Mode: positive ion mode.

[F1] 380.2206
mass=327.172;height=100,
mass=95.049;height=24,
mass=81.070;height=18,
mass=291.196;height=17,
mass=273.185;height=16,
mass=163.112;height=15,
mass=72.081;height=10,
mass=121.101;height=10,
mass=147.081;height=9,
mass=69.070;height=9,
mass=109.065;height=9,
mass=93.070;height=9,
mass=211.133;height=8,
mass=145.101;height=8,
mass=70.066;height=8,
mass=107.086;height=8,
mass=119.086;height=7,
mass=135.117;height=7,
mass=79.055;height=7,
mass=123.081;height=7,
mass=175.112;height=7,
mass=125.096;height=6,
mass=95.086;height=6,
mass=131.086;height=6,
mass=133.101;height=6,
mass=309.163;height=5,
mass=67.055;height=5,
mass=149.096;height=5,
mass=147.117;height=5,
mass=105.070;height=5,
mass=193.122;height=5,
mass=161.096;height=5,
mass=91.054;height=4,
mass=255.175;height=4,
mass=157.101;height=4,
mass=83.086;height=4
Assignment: Small ions: 163.112 C11H15O+, 149.096 C10H13O+, 147.117 C11H15+, 145.101 C11H13+, 135.117 C10H15+, 133.101 C10H13+, 131.086 C10H11+, 125.096 C8H13O+, 123.081 C8H11O+, 121.101 C9H13+, 119.086 C9H11+, 109.065 C7H9O+, 107.086 C8H11+, 105.070 C8H9+, 95.086 C7H11+, 95.049 C6H7O+, 93.070 C7H9+, 81.070 C6H9+, 79.055 C6H7+, 72.081 C4H10N+, 70.066 C4H8N+, 69.070 C5H9+, 67.055 C5H7+. No confident formula. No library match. tR 9.2 min.

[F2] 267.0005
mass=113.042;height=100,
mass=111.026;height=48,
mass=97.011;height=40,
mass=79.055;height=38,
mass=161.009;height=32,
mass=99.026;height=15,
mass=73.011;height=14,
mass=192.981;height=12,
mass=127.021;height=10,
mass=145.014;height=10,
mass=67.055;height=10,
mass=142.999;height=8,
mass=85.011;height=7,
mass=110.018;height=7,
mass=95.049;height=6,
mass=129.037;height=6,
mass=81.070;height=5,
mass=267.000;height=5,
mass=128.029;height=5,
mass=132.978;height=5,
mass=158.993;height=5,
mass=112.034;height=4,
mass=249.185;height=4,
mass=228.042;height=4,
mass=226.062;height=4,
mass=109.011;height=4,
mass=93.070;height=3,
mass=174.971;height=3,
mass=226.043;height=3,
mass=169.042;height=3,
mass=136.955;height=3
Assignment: No confident formula. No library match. tR 9.5 min.

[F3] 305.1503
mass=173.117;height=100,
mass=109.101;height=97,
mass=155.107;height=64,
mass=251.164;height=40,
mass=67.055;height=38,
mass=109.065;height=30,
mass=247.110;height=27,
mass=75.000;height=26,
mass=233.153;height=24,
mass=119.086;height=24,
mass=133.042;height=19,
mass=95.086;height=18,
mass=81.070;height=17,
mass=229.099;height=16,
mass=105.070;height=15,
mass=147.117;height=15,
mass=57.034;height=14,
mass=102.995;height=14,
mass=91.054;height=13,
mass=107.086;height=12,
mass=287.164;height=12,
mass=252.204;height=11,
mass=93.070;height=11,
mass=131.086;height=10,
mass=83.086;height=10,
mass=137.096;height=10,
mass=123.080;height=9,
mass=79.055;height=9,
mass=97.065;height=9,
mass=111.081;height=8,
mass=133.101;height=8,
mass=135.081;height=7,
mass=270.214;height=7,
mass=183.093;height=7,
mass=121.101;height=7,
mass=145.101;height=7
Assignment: Small ions: 173.117 C9H17O3+, 155.107 C9H15O2+, 147.117 C11H15+, 145.101 C11H13+, 137.096 C9H13O+, 135.081 C9H11O+, 133.101 C10H13+, 131.086 C10H11+, 123.080 C8H11O+, 121.101 C9H13+, 119.086 C9H11+, 111.081 C7H11O+, 109.101 C8H13+, 109.065 C7H9O+, 107.086 C8H11+, 105.070 C8H9+, 97.065 C6H9O+, 95.086 C7H11+, 93.070 C7H9+, 91.054 C7H7+, 83.086 C6H11+, 81.070 C6H9+, 79.055 C6H7+, 67.055 C5H7+, 57.034 C3H5O+. Candidate ion formulas, none certain: C16H21N2O4+ 0.10. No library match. tR 9.6 min.

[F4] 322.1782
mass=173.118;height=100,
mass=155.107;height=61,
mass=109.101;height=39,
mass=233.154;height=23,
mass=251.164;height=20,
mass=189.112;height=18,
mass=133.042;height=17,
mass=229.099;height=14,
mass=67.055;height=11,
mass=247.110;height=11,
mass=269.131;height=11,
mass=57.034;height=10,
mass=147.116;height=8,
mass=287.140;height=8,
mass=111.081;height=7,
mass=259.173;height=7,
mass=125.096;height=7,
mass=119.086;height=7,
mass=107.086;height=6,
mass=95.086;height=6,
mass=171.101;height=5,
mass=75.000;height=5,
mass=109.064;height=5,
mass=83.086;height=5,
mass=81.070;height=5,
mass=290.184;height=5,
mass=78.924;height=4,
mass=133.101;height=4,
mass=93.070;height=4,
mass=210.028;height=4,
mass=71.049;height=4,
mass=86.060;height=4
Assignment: Small ions: 173.118 C9H17O3+, 171.101 C9H15O3+, 155.107 C9H15O2+, 147.116 C11H15+, 125.096 C8H13O+, 119.086 C9H11+, 111.081 C7H11O+, 109.101 C8H13+, 107.086 C8H11+, 95.086 C7H11+, 67.055 C5H7+, 57.034 C3H5O+. No confident formula. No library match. tR 9.6 min.

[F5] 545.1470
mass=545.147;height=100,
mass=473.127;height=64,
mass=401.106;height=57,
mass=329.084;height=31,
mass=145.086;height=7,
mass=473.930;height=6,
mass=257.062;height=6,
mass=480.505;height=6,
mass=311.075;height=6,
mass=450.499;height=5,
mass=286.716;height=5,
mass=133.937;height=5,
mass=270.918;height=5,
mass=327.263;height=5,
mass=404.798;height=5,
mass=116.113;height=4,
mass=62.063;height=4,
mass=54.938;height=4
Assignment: Tentatively CC(O)C(=O)OC(C)C(=O)OC(C)C(=O)OC(C)C(=O)OC(C)C(=O)OC(C)C(=O)OC(C)C(=O)O (C21H30O15, [M+Na]+). (p = 0.65). tR 9.6 min.
Assigned peaks: 145.086 = C7H13O3+; 257.062 = C9H14NaO7+; 270.918 = C2NaO14+; 311.075 = C12H16NaO8+; 329.084 = C12H18NaO9+; 401.106 = C15H22NaO11+; 473.127 = C18H26NaO13+ (C3H4O2 lost); 545.147 = precursor
Candidates for C21H30O15 [M+Na]+, with the chance of each: CC(O)C(=O)OC(C)C(=O)OC(C)C(=O)OC(C)C(=O)OC(C)C(=O)OC(C)C(=O)OC(C)C(=O)O, p=65%; something else, p=35%

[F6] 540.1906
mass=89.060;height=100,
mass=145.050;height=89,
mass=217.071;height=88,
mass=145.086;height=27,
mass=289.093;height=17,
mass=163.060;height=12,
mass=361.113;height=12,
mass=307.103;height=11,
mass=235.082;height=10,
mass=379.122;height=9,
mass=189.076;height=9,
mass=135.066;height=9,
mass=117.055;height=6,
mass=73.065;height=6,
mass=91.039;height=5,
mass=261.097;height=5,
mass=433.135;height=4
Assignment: Tentatively CC(O)C(=O)OC(C)C(=O)OC(C)C(=O)OC(C)C(=O)OC(C)C(=O)OC(C)C(=O)OC(C)C(=O)O (C21H30O15, [M+NH4]+). Class: Carboxylic acids and derivatives. (p = 0.67). tR 9.7 min.
Assigned peaks: 73.065 = C4H9O+; 89.060 = C4H9O2+; 91.039 = C3H7O3+; 117.055 = C5H9O3+; 135.066 = C5H11O4+; 145.050 = C6H9O4+; 145.086 = C7H13O3+; 163.060 = C6H11O5+; 189.076 = C8H13O5+; 217.071 = C9H13O6+; 235.082 = C9H15O7+; 261.097 = C11H17O7+; 289.093 = C12H17O8+; 307.103 = C12H19O9+; 361.113 = C15H21O10+; 433.135 = C18H25O12+
Candidates for C21H30O15 [M+NH4]+, with the chance of each: CC(O)C(=O)OC(C)C(=O)OC(C)C(=O)OC(C)C(=O)OC(C)C(=O)OC(C)C(=O)OC(C)C(=O)O, p=67%; something else, p=33%

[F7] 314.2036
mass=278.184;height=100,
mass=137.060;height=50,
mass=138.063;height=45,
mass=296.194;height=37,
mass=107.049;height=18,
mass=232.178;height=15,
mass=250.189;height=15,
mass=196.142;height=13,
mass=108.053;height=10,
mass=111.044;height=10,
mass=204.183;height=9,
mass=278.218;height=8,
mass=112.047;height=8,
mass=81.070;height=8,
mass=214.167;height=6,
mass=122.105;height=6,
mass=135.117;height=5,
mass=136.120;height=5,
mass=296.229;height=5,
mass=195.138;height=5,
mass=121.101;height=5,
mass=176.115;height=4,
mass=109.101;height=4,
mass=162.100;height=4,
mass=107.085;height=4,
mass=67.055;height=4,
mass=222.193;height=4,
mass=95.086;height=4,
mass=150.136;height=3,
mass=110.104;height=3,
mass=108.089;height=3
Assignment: Precursor loses 2 H2O to 278.184, CH2O2 + H2O to 250.189. Small ions: 111.044 C6H7O2+, 107.049 C7H7O+, 81.070 C6H9+. No confident formula. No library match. tR 10.3 min.

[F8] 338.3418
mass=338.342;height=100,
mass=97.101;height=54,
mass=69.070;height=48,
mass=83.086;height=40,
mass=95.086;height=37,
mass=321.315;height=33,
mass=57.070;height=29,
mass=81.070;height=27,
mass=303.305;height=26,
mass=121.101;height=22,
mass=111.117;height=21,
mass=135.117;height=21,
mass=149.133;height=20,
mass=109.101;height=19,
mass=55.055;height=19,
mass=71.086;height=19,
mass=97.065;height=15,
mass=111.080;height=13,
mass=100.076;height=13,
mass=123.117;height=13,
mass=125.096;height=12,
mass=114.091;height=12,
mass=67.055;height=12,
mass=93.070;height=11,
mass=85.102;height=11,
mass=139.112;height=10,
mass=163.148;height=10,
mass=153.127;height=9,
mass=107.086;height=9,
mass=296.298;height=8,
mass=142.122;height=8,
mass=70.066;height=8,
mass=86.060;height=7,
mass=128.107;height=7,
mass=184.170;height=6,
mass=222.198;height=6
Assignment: C22H44NO+; most likely C22H43NO as [M+H]+. No structure assigned. Class: Fatty Acyls. (p = 0.93). tR 10.4 min.
Assigned peaks: 55.055 = C4H7+; 57.070 = C4H9+; 67.055 = C5H7+; 69.070 = C5H9+; 70.066 = C4H8N+; 71.086 = C5H11+; 81.070 = C6H9+; 83.086 = C6H11+; 85.102 = C6H13+; 86.060 = C4H8NO+; 93.070 = C7H9+; 95.086 = C7H11+; 97.065 = C6H9O+; 97.101 = C7H13+; 100.076 = C5H10NO+; 107.086 = C8H11+; 109.101 = C8H13+; 111.080 = C7H11O+; 111.117 = C8H15+; 114.091 = C6H12NO+; 121.101 = C9H13+; 123.117 = C9H15+; 125.096 = C8H13O+; 128.107 = C7H14NO+; 135.117 = C10H15+; 139.112 = C9H15O+; 142.122 = C8H16NO+; 149.133 = C11H17+; 153.127 = C10H17O+; 163.148 = C12H19+; 184.170 = C11H22NO+; 303.305 = C22H39+ (H2O + NH3 lost); 321.315 = C22H41O+ (NH3 lost); 338.342 = precursor

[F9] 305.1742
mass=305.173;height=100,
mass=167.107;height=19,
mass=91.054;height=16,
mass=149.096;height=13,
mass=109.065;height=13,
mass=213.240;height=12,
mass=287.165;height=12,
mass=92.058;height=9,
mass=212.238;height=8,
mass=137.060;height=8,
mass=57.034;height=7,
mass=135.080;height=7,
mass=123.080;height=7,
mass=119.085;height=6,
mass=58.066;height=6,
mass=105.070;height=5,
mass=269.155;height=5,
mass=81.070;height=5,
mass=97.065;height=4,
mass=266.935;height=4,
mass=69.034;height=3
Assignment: Ion formula probably C18H25O4+. (p = 0.75). tR 10.4 min.
Assigned peaks: 57.034 = C3H5O+; 69.034 = C4H5O+; 81.070 = C6H9+; 91.054 = C7H7+; 97.065 = C6H9O+; 105.070 = C8H9+; 109.065 = C7H9O+; 119.085 = C9H11+; 123.080 = C8H11O+; 135.080 = C9H11O+; 137.060 = C8H9O2+; 149.096 = C10H13O+; 167.107 = C10H15O2+; 287.165 = C18H23O3+ (H2O lost); 305.173 = precursor

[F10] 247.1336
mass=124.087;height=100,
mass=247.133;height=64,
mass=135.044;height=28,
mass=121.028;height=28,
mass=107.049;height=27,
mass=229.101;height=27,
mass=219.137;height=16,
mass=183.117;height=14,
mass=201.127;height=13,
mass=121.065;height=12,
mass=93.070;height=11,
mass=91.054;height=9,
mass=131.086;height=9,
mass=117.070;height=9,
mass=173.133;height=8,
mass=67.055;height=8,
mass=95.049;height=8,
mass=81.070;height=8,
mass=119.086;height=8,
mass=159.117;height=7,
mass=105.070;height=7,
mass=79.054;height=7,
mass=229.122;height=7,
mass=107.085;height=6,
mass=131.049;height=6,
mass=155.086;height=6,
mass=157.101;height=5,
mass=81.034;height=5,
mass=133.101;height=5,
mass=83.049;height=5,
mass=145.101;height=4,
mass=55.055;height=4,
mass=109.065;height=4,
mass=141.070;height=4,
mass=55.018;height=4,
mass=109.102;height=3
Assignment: Ion formula probably C15H19O3+. tR 10.4 min.

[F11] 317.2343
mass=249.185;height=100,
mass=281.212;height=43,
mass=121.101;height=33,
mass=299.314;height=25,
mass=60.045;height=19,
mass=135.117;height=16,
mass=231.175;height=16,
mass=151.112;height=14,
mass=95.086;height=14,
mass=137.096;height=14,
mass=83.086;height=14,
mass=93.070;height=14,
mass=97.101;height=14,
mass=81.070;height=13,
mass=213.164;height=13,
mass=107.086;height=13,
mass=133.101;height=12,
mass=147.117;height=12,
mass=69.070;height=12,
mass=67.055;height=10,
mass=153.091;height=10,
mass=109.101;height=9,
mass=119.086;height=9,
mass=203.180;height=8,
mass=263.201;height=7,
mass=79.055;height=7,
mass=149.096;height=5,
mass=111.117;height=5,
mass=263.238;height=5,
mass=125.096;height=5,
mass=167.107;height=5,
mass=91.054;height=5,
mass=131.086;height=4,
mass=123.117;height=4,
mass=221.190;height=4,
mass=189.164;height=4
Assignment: Small ions: 111.117 C8H15+, 109.101 C8H13+, 107.086 C8H11+, 97.101 C7H13+, 95.086 C7H11+, 93.070 C7H9+, 83.086 C6H11+, 81.070 C6H9+, 79.055 C6H7+, 69.070 C5H9+, 67.055 C5H7+, 60.045 C2H6NO+. No confident formula. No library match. tR 10.6 min.

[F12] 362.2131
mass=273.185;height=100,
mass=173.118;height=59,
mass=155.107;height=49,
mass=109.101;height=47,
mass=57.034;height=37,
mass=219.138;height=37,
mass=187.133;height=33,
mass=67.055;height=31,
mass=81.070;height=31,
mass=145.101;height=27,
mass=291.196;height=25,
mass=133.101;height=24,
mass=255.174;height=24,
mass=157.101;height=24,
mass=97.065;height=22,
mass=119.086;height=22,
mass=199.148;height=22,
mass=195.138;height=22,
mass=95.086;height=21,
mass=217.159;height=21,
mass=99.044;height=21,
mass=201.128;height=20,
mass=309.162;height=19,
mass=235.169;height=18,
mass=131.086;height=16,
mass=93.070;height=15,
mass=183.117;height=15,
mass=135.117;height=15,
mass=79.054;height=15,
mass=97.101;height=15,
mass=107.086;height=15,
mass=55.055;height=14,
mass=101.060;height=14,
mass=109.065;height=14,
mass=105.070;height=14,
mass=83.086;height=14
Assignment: Small ions: 173.118 C9H17O3+, 157.101 C12H13+, 155.107 C9H15O2+, 145.101 C11H13+, 135.117 C10H15+, 133.101 C10H13+, 131.086 C10H11+, 119.086 C9H11+, 109.101 C8H13+, 109.065 C7H9O+, 107.086 C8H11+, 105.070 C8H9+, 101.060 C5H9O2+, 99.044 C5H7O2+, 97.101 C7H13+, 97.065 C6H9O+, 95.086 C7H11+, 93.070 C7H9+, 83.086 C6H11+, 81.070 C6H9+, 79.054 C6H7+, 67.055 C5H7+, 55.055 C4H7+. No confident formula. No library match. tR 10.8 min.

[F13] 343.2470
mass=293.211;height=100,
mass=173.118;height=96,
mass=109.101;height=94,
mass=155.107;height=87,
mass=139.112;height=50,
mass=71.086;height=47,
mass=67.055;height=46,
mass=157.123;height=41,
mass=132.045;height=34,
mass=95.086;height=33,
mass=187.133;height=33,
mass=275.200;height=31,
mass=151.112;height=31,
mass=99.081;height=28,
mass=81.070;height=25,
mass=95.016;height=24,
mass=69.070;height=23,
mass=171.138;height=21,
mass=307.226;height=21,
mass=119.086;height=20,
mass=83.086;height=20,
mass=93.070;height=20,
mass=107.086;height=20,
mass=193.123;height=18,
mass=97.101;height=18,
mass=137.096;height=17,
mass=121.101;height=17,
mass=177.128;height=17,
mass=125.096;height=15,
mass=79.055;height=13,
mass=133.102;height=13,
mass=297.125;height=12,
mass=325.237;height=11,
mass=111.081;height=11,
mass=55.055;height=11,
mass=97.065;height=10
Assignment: A weak lead: FA 18:2;O3 methyl ester, C19H34O5, [M+H]+. (p = 0.50). tR 10.9 min.
Assigned peaks: 55.055 = C4H7+; 67.055 = C5H7+; 69.070 = C5H9+; 71.086 = C5H11+; 79.055 = C6H7+; 81.070 = C6H9+; 83.086 = C6H11+; 93.070 = C7H9+; 95.086 = C7H11+; 97.065 = C6H9O+; 97.101 = C7H13+; 99.081 = C6H11O+; 107.086 = C8H11+; 109.101 = C8H13+; 111.081 = C7H11O+; 119.086 = C9H11+; 121.101 = C9H13+; 125.096 = C8H13O+; 133.102 = C10H13+; 137.096 = C9H13O+; 139.112 = C9H15O+; 151.112 = C10H15O+; 155.107 = C9H15O2+; 157.123 = C9H17O2+; 171.138 = C10H19O2+; 173.118 = C9H17O3+; 177.128 = C12H17O+; 187.133 = C10H19O3+; 275.200 = C18H27O2+ (CH8O3 lost); 293.211 = C18H29O3+ (CH6O2 lost); 307.226 = C19H31O3+ (2 H2O lost); 325.237 = C19H33O4+ (H2O lost)

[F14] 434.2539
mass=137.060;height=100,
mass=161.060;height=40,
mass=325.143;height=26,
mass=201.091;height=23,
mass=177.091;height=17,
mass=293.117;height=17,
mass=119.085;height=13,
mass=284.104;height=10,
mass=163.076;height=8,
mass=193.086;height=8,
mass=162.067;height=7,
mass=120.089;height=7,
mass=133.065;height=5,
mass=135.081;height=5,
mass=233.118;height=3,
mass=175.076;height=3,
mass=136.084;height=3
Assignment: C24H36NO6+; most likely C24H32O6 as [M+NH4]+. No structure assigned. (p = 0.85). tR 11.1 min.
Assigned peaks: 119.085 = C9H11+; 133.065 = C9H9O+; 135.081 = C9H11O+; 137.060 = C8H9O2+; 161.060 = C10H9O2+; 163.076 = C10H11O2+; 177.091 = C11H13O2+; 193.086 = C11H13O3+; 201.091 = C13H13O2+
Candidates for C24H32O6 [M+NH4]+, with the chance of each: C=CCc1ccc(OC(CO)C(OCCCC)c2ccc(O)c(OC)c2)c(OC)c1 (in silico), p=17%; something else, p=83%

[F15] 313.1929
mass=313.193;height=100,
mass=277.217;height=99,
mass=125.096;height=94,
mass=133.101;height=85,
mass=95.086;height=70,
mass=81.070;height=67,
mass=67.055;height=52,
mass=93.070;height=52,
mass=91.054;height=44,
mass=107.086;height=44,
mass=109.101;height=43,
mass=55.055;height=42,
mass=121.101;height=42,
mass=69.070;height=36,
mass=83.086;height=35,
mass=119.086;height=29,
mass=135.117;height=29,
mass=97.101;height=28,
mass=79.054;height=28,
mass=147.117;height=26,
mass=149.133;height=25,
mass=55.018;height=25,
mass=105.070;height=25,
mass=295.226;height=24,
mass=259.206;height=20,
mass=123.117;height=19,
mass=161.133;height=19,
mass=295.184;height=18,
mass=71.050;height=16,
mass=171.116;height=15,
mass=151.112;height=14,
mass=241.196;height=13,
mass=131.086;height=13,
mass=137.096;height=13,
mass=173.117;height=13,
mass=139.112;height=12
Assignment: Precursor loses HCl to 277.217. Small ions: 171.116 C13H15+, 161.133 C12H17+, 151.112 C10H15O+, 149.133 C11H17+, 147.117 C11H15+, 139.112 C9H15O+, 137.096 C9H13O+, 135.117 C10H15+, 133.101 C10H13+, 131.086 C10H11+, 125.096 C8H13O+, 123.117 C9H15+, 121.101 C9H13+, 119.086 C9H11+, 109.101 C8H13+, 107.086 C8H11+, 105.070 C8H9+, 97.101 C7H13+, 95.086 C7H11+, 93.070 C7H9+, 91.054 C7H7+, 83.086 C6H11+, 81.070 C6H9+, 79.054 C6H7+, 71.050 C4H7O+, 69.070 C5H9+, 67.055 C5H7+, 55.055 C4H7+, 55.018 C3H3O+. No confident formula. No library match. tR 11.1 min.

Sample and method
Source: Bacteroides thetaiotaomicron
Mass spectrometer: Q Exactive
Preparation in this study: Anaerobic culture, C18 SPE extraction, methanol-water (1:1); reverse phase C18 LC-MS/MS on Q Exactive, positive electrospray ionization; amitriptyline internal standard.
Medium: PSB
Method: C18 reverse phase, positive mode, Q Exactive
Strain: VPI-5482
Treatment: Pickles extract
Time: 0 h
Extract: C18 SPE, methanol-water (1:1)
Title: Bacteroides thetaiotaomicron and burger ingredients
